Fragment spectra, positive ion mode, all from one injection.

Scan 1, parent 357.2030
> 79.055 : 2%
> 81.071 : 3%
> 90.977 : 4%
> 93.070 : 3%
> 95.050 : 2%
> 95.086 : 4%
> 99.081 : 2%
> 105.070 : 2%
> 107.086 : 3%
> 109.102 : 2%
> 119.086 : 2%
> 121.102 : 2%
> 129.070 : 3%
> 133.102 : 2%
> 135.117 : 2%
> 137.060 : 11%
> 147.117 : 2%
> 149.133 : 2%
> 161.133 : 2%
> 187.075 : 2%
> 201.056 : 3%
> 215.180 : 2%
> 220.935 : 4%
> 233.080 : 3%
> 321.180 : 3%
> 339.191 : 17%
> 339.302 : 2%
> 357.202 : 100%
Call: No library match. Formula candidates: C17H29N2O6+, score 0.48. By mass alone: 161.133 C12H17+, 149.133 C11H17+, 147.117 C11H15+, 135.117 C10H15+, 133.102 C10H13+, 129.070 C10H9+, 121.102 C9H13+, 119.086 C9H11+, 109.102 C8H13+, 107.086 C8H11+, 105.070 C8H9+, 99.081 C6H11O+, 95.086 C7H11+, 95.050 C6H7O+, 93.070 C7H9+, 81.071 C6H9+, 79.055 C6H7+. Retention 7.4 min.

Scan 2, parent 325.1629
> 81.071 : 2% C6H9+
> 93.070 : 2% C7H9+
> 95.086 : 2% C7H11+
> 97.102 : 2% C7H13+
> 107.086 : 2% C8H11+
> 111.081 : 2% C7H11O+
> 115.076 : 20% C6H11O2+
> 125.096 : 3% C8H13O+
> 137.096 : 4% C9H13O+ (C6H13NaO5 lost)
> 163.075 : 2% C10H11O2+ (C5H15NaO4 lost)
> 205.122 : 9% C13H17O2+ (C2H9NaO4 lost)
> 211.094 : 43% C9H16NaO4+ (C6H10O2 lost)
> 251.125 : 5% C12H20NaO4+ (C3H6O2 lost)
> 289.180 : 8%
> 307.190 : 6%
> 325.162 : 100% C15H26NaO6+ (precursor)
Call: Ion formula probably C15H26NaO6+. Retention 7.4 min.

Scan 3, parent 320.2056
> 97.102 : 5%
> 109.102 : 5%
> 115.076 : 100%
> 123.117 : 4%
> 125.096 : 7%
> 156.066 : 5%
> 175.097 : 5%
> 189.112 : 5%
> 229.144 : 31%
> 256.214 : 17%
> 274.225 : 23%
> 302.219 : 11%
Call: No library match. Formula: undetermined. Neutral losses: C3H9NO2 to 229.144. By mass alone: 125.096 C8H13O+, 115.076 C6H11O2+. Retention 7.5 min.

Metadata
Source: Mus musculus
MS platform: Q Exactive
Preparation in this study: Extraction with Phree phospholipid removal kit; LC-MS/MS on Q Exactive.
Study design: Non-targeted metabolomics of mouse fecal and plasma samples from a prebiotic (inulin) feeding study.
This injection: treatment: inulin prebiotic; extract: Phree phospholipid removal kit
Title: Plasma and Fecal Samples
